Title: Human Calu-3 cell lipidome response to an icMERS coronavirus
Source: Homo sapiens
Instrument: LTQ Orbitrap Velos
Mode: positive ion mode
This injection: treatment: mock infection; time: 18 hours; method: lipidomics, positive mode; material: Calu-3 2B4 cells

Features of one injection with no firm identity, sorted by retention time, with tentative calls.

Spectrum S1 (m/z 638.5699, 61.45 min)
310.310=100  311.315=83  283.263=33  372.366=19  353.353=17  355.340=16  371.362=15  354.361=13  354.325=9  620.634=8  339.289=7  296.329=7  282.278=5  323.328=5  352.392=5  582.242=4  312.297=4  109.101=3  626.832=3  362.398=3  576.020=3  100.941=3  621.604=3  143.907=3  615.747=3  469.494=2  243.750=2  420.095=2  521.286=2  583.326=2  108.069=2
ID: Best ion formula, uncertain: C39H76NO5+.

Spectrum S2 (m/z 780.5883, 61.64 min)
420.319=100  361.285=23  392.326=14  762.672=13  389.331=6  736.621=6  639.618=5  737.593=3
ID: Best ion formula, uncertain: C45H83NO7P+.

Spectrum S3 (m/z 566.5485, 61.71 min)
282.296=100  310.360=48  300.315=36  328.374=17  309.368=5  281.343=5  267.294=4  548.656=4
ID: Composition C36H72NO3+; not identified further. This scan alone may not settle the call. Some main peaks are unassigned, so the spectrum may be mixed.

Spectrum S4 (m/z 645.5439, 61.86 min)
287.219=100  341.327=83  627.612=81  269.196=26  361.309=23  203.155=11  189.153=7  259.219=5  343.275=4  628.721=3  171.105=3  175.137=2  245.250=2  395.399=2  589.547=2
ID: Best ion formula, uncertain: C41H73O5+. This scan alone may not settle the call. Some main peaks are unassigned, so the spectrum may be mixed.

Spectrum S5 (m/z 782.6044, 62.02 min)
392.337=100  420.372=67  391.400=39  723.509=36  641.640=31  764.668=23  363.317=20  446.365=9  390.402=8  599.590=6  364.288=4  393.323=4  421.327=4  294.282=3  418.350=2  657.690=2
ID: Best ion formula, uncertain: C45H85NO7P+.

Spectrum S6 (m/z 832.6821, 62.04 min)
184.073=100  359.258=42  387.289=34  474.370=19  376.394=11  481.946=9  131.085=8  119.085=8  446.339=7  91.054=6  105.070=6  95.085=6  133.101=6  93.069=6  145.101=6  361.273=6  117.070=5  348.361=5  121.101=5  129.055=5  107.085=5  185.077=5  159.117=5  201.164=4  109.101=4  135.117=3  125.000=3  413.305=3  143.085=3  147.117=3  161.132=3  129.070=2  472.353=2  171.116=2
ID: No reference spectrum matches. Formula: undetermined. Small ions: 145.101 C11H13+, 133.101 C10H13+, 131.085 C10H11+, 129.055 C6H9O3+, 121.101 C9H13+, 119.085 C9H11+, 117.070 C9H9+, 107.085 C8H11+, 105.070 C8H9+, 95.085 C7H11+, 93.069 C7H9+, 91.054 C7H7+.

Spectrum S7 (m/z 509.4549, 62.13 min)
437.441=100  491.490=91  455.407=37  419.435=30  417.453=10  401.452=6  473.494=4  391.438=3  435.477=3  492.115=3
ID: Best ion formula, uncertain: C32H61O4+. This scan alone may not settle the call. Some main peaks are unassigned, so the spectrum may be mixed.

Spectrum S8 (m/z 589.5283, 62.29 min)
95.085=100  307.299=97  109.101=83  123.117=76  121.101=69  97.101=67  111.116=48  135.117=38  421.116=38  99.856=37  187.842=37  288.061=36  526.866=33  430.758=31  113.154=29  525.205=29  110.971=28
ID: Best ion formula, uncertain: C37H69N2O3+. Another ion of the same compound would help confirm this. Estimated probability 0.54.
Assigned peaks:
  307.299 = C21H39O+
  135.117 = C10H15+
  123.117 = C9H15+
  121.101 = C9H13+
  111.116 = C8H15+
  109.101 = C8H13+
  97.101 = C7H13+
  95.085 = C7H11+

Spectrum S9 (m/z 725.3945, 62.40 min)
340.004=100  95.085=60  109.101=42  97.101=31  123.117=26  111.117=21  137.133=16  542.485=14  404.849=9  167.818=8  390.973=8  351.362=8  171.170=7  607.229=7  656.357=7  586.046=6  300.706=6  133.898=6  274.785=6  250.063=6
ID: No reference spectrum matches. Formula: undetermined. Small ions: 137.133 C10H17+, 123.117 C9H15+, 111.117 C8H15+, 109.101 C8H13+, 97.101 C7H13+, 95.085 C7H11+.

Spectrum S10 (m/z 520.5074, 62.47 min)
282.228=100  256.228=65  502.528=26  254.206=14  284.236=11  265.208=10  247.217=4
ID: Best ion formula, uncertain: C34H66NO2+. Some main peaks are unassigned, so the spectrum may be mixed.

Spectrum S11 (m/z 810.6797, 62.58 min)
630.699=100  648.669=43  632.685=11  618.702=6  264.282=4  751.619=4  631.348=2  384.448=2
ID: Composition C48H92NO8+; not identified further. This scan alone may not settle the call.

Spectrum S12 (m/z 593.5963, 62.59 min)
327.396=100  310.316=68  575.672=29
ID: Best ion formula, uncertain: C38H77N2O2+.

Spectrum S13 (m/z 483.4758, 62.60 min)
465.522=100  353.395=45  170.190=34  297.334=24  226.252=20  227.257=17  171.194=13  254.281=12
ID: Best ion formula, uncertain: C31H63O3+. This scan alone may not settle the call.

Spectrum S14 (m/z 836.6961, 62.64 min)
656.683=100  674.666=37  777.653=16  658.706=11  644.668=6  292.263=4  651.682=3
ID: Composition C50H94NO8+; not identified further. Likely class: Sphingolipids. This scan alone may not settle the call. Estimated probability 0.90.
Assigned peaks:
  644.668 = C44H86NO+

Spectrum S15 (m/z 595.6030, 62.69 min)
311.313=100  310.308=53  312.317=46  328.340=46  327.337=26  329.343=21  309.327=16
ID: Best ion formula, uncertain: C38H77N2O2+. The selected precursor is its M+2 isotope peak.

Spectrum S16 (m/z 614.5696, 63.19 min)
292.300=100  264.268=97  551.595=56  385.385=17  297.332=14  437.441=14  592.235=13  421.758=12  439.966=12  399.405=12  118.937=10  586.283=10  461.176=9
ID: Composition C37H76NO5+; not identified further. This scan alone may not settle the call. Estimated probability 0.93.
Assigned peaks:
  292.300 = C20H38N+
  264.268 = C18H34N+
